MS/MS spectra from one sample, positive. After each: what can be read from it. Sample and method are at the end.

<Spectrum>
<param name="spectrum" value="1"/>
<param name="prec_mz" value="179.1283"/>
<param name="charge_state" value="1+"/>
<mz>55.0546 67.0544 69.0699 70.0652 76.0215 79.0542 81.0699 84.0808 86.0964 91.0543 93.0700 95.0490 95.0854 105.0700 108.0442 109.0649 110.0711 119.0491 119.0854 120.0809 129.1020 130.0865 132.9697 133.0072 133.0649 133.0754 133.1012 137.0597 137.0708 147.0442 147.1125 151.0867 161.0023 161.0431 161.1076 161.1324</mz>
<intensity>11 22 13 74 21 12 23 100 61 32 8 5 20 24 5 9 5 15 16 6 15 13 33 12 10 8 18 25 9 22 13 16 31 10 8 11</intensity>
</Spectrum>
Tentative formulas, best first: C9H15N4+ (56% of fragment height). Low-mass fragments fit 133.0754 C8H9N2+, 120.0809 C8H10N+, 110.0711 C5H8N3+, 108.0442 C6H6NO+, 86.0964 C5H12N+, 84.0808 C5H10N+, 70.0652 C4H8N+. RT 0.9 min.

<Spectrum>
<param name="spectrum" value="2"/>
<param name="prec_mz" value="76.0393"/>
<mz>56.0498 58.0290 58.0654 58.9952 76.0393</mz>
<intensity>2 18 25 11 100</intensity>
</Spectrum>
Ion formula C2H6NO2+; adduct and structure open. May be an in-source fragment. RT 0.8 min.

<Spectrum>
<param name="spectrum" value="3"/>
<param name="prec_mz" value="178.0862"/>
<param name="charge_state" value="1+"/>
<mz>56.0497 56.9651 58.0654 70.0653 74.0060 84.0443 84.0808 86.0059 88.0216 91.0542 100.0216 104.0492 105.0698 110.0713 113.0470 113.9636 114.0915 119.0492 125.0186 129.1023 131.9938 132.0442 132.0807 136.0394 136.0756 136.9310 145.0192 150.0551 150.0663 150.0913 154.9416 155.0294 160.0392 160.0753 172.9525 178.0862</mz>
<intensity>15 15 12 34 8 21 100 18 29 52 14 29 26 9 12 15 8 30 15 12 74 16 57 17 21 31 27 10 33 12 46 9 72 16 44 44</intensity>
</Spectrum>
Tentative composition C10H12NO2+. RT 0.9 min.

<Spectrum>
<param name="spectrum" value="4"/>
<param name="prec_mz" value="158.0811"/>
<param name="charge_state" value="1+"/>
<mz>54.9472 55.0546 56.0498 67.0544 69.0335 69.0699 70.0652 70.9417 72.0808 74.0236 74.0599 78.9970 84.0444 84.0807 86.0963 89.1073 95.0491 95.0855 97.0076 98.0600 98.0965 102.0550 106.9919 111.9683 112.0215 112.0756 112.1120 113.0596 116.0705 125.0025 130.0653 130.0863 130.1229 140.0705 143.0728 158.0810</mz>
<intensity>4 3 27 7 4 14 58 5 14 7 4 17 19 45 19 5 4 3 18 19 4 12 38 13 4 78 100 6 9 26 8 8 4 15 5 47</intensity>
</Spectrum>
Ion formula C7H12NO3+; adduct and structure open. RT 0.8 min.
Annotated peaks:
- 56.0498 C3H6N+
- 67.0544 C5H7+
- 69.0699 C5H9+
- 70.0652 C4H8N+
- 72.0808 C4H10N+
- 74.0236 C2H4NO2+
- 84.0444 C4H6NO+
- 84.0807 C5H10N+
- 86.0963 C5H12N+
- 95.0491 C6H7O+
- 98.0600 C5H8NO+
- 102.0550 C4H8NO2+
- 112.0756 C6H10NO+
- 113.0596 C6H9O2+
- 116.0705 C5H10NO2+
- 130.0863 C6H12NO2+
- 140.0705 C7H10NO2+
- 158.0810 C7H12NO3+ (precursor)

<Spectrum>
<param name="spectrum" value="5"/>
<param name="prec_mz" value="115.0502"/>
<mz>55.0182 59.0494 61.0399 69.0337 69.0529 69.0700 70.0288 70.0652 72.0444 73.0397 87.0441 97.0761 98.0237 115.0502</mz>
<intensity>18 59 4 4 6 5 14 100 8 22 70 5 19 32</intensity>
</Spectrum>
C4H7N2O2+; most likely C4H6N2O2 as [M+H]+. No structure assigned. RT 0.9 min.

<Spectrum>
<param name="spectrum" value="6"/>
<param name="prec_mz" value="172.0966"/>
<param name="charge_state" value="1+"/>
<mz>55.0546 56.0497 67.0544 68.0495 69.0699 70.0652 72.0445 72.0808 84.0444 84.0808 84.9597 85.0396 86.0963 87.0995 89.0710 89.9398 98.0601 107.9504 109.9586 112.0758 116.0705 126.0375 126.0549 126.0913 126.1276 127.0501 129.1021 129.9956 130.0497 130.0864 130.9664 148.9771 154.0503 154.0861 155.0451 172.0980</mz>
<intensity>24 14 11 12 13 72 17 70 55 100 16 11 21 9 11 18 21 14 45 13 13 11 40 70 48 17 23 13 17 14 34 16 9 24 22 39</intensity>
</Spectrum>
C8H14NO3+; most likely C8H13NO3 as [M+H]+. No structure assigned. RT 0.8 min.
Annotated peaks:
- 55.0546 C4H7+
- 56.0497 C3H6N+
- 67.0544 C5H7+
- 68.0495 C4H6N+
- 69.0699 C5H9+
- 70.0652 C4H8N+
- 72.0445 C3H6NO+
- 72.0808 C4H10N+
- 84.0444 C4H6NO+
- 84.0808 C5H10N+
- 86.0963 C5H12N+
- 98.0601 C5H8NO+
- 112.0758 C6H10NO+
- 116.0705 C5H10NO2+
- 126.0549 C6H8NO2+
- 126.0913 C7H12NO+
- 130.0497 C5H8NO3+
- 130.0864 C6H12NO2+
- 154.0861 C8H12NO2+
- 172.0980 C8H14NO3+ (precursor)

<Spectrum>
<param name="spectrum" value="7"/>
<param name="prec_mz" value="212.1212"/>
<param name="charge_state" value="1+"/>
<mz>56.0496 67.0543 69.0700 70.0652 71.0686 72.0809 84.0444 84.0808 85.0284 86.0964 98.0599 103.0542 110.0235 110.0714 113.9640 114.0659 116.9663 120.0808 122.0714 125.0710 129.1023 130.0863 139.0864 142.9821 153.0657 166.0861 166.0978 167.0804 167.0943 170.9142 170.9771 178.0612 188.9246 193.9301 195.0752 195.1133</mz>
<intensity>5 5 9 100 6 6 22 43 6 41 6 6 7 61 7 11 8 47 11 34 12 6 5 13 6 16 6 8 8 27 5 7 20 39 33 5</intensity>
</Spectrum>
Tentative formulas, best first: C10H18N3S+ (44% of fragment height). Low-mass fragments fit 122.0714 C6H8N3+, 120.0808 C8H10N+, 110.0714 C5H8N3+, 86.0964 C5H12N+, 84.0808 C5H10N+, 72.0809 C4H10N+, 70.0652 C4H8N+, 69.0700 C5H9+, 56.0496 C3H6N+. RT 0.8 min.

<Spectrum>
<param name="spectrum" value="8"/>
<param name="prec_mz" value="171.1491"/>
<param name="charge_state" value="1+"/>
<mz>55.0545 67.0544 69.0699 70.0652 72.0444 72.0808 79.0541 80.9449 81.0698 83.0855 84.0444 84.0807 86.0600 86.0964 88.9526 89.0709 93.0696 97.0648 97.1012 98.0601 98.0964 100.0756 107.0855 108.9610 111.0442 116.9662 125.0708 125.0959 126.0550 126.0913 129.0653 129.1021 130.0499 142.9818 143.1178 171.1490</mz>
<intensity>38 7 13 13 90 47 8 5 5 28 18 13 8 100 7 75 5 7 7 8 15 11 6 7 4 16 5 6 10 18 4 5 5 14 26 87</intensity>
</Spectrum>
C9H19N2O+; most likely C9H18N2O as [M+H]+. No structure assigned. RT 0.9 min.
Annotated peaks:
- 55.0545 C4H7+
- 67.0544 C5H7+
- 69.0699 C5H9+
- 70.0652 C4H8N+
- 72.0444 C3H6NO+
- 72.0808 C4H10N+
- 79.0541 C6H7+
- 81.0698 C6H9+
- 83.0855 C6H11+
- 84.0444 C4H6NO+
- 84.0807 C5H10N+
- 86.0600 C4H8NO+
- 86.0964 C5H12N+
- 89.0709 C3H9N2O+
- 93.0696 C7H9+
- 97.0648 C6H9O+
- 97.1012 C7H13+
- 98.0601 C5H8NO+
- 98.0964 C6H12N+
- 100.0756 C5H10NO+
- 107.0855 C8H11+
- 125.0959 C8H13O+
- 126.0913 C7H12NO+
- 129.1021 C6H13N2O+
- 143.1178 C7H15N2O+
- 171.1490 C9H19N2O+ (precursor)
Structure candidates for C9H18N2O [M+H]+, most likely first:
- 3-Cyclohexyl-1,1-dimethylurea, CN(C)C(=O)NC1CCCCC1, p=0.15
- [(E)-hex-2-enyl] N,N-dimethylcarbamimidate, CCCC=CCOC(=N)N(C)C, p=0.04
- not listed, p=0.81

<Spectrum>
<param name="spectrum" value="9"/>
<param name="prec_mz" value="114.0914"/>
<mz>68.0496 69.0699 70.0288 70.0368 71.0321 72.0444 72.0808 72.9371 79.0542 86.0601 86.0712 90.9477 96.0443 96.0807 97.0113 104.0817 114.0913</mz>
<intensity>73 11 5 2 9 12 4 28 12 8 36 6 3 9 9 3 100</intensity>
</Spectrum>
C6H12NO+; most likely C6H11NO as [M+H]+. No structure assigned. RT 0.9 min.
Annotated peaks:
- 68.0496 C4H6N+
- 69.0699 C5H9+
- 70.0288 C3H4NO+
- 72.0444 C3H6NO+
- 72.0808 C4H10N+
- 79.0542 C6H7+
- 86.0601 C4H8NO+
- 96.0807 C6H10N+
- 114.0913 C6H12NO+ (precursor)
Structure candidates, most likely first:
- Caprolactam, OC1=NCCCCC1 as [M+H]+, p=0.49
- Aminocaproic acid, NCCCCCC(=O)O as [M+H-H2O]+, p=0.04
- not listed, p=0.47

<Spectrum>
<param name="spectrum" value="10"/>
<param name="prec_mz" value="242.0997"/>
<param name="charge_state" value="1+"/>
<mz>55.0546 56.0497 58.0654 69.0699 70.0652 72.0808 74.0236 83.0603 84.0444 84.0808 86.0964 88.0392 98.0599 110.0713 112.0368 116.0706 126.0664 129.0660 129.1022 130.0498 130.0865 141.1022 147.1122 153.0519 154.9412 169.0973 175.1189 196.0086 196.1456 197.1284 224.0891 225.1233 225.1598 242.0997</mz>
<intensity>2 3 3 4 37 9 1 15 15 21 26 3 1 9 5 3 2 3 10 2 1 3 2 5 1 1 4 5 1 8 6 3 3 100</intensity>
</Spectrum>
Tentatively pantothenic acid, CC(C)(CO)C(O)C(=O)NCCC(=O)O (C9H17NO5, [M+Na]+). RT 0.8 min.
Annotated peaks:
- 55.0546 C4H7+
- 56.0497 C3H6N+
- 58.0654 C3H8N+
- 69.0699 C5H9+
- 70.0652 C4H8N+
- 72.0808 C4H10N+
- 84.0444 C4H6NO+
- 84.0808 C5H10N+
- 86.0964 C5H12N+
- 88.0392 C3H6NO2+
- 112.0368 C3H7NNaO2+
- 116.0706 C5H10NO2+
- 130.0498 C5H8NO3+
- 153.0519 C6H10NaO3+
- 224.0891 C9H15NNaO4+
- 242.0997 C9H17NNaO5+ (precursor)
Structure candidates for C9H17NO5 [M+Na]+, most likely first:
- pantothenic acid, CC(C)(CO)C(O)C(=O)NCCC(=O)O, p=0.65
- not listed, p=0.35

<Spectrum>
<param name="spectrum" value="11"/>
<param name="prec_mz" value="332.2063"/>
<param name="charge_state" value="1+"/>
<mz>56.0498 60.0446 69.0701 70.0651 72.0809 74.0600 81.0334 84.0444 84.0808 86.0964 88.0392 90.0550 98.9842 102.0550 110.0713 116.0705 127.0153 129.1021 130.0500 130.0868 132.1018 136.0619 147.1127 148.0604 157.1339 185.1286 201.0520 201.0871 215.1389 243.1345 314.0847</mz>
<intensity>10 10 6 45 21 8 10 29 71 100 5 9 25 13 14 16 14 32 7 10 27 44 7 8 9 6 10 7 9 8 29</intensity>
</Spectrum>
C16H30NO6+; most likely C16H29NO6 as [M+H]+. No structure assigned. RT 0.7 min.
Annotated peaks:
- 56.0498 C3H6N+
- 60.0446 C2H6NO+
- 69.0701 C5H9+
- 70.0651 C4H8N+
- 72.0809 C4H10N+
- 74.0600 C3H8NO+
- 81.0334 C5H5O+
- 84.0444 C4H6NO+
- 84.0808 C5H10N+
- 86.0964 C5H12N+
- 88.0392 C3H6NO2+
- 90.0550 C3H8NO2+
- 102.0550 C4H8NO2+
- 116.0705 C5H10NO2+
- 130.0500 C5H8NO3+
- 130.0868 C6H12NO2+
- 132.1018 C6H14NO2+
- 148.0604 C5H10NO4+
Structure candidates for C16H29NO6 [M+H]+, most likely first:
- 3-hydroxyundecanoyl glutamic acid, CCCCCCCCC(O)CC(=O)NC(CCC(=O)O)C(=O)O (in silico), p=0.16
- not listed, p=0.84

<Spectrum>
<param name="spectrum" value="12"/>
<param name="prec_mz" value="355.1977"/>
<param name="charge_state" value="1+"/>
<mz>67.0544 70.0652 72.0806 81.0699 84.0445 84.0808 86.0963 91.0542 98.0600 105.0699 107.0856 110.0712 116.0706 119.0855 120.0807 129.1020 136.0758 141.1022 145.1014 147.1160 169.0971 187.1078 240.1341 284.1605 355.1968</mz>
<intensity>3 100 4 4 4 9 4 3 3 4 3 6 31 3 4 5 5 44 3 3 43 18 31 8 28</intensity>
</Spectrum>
Likely CC(N)C(=O)N1CCCC1C(=O)NC(C)C(=O)N1CCCC1C(=O)O or a close isomer (C16H26N4O5, [M+H]+). Likely class: Polypeptides. RT 0.9 min.
Annotated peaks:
- 70.0652 C4H8N+
- 72.0806 C4H10N+
- 81.0699 C6H9+
- 84.0445 C4H6NO+
- 84.0808 C5H10N+
- 110.0712 C5H8N3+
- 116.0706 C5H10NO2+
- 129.1020 C6H13N2O+
- 136.0758 C8H10NO+
- 141.1022 C7H13N2O+
- 169.0971 C8H13N2O2+
- 187.1078 C8H15N2O3+
- 240.1341 C11H18N3O3+
- 284.1605 C13H22N3O4+
- 355.1968 C16H27N4O5+ (precursor)
Structure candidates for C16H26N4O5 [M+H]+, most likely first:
- CC(N)C(=O)N1CCCC1C(=O)NC(C)C(=O)N1CCCC1C(=O)O, p=0.76
- not listed, p=0.24

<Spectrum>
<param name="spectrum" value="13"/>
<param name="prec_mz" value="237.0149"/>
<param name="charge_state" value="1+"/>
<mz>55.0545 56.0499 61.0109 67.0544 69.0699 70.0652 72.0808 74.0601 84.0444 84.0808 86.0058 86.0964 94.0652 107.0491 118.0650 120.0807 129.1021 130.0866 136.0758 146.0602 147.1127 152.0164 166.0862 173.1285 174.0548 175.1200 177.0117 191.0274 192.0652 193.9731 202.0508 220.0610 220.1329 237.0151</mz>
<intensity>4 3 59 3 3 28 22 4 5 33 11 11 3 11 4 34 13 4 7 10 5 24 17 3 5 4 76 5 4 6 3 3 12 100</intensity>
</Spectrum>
Tentatively 2-(4,5-dihydro-1,3-thiazol-2-yl)-1,3-benzothiazol-6-ol, Oc1ccc2nc(C3=NCCS3)sc2c1 (C10H8N2OS2, [M+H]+). Likely class: Benzothiazoles. RT 0.9 min.
Annotated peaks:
- 61.0109 C2H5S+
- 84.0444 C4H6NO+
- 86.0058 C3H4NS+
- 107.0491 C7H7O+
- 118.0650 C8H8N+
- 146.0602 C9H8NO+
- 152.0164 C7H6NOS+
- 177.0117 C8H5N2OS+
- 191.0274 C9H7N2OS+
- 237.0151 C10H9N2OS2+ (precursor)
Structure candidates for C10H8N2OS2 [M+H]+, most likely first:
- 2-(4,5-dihydro-1,3-thiazol-2-yl)-1,3-benzothiazol-6-ol, Oc1ccc2nc(C3=NCCS3)sc2c1, p=0.53
- 2-(4,5-dihydro-1,3-thiazol-2-yl)-1,2-benzothiazol-3-one, O=c1c2ccccc2sn1C1=NCCS1, p=0.07
- 2-(4,5-dihydro-1,3-thiazol-2-yl)-1,3-benzothiazol-4-ol, Oc1cccc2sc(C3=NCCS3)nc12, p=0.03
- not listed, p=0.37

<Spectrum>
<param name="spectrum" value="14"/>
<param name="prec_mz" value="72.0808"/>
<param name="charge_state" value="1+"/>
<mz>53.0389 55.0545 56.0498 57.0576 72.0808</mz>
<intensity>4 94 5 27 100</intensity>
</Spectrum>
Ion formula C4H10N+; adduct and structure open. May be an in-source fragment. RT 0.7 min.
Annotated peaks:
- 55.0545 C4H7+
- 56.0498 C3H6N+
- 72.0808 C4H10N+ (precursor)

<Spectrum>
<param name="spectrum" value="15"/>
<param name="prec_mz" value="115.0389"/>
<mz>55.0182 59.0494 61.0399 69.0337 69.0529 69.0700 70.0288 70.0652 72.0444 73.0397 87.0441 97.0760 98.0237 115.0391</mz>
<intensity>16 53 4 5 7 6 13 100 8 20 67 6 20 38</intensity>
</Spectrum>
Neutral losses: CO to 87.0441, C2H4O2 to 55.0182. Low-mass fragments fit 87.0441 C4H7O2+, 73.0397 C2H5N2O+, 70.0288 C3H4NO+, 59.0494 C3H7O+, 55.0182 C3H3O+. RT 0.8 min.

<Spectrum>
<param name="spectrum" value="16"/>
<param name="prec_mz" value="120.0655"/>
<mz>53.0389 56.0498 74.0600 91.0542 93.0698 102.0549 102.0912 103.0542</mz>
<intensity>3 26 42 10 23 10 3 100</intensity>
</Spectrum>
C4H10NO3+; most likely C4H9NO3 as [M+H]+. No structure assigned. RT 0.8 min.

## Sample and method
Organism or sample type: Mus musculus
Acquired on: Q Exactive
Preparation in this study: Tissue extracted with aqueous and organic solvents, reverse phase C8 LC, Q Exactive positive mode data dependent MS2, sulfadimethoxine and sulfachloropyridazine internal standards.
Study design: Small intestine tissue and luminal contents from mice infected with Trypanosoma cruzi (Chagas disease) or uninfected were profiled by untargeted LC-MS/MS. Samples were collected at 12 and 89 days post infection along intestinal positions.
Run details: material: small intestine tissue; time: 12 days post infection; distance from anus: 25 cm; treatment: Trypanosoma cruzi infection; setting: jejunum; health: Chagas disease; method: C8 reverse phase, positive mode, Q Exactive ddMS2
Study: Mice GIMap Small-Intestine Positive
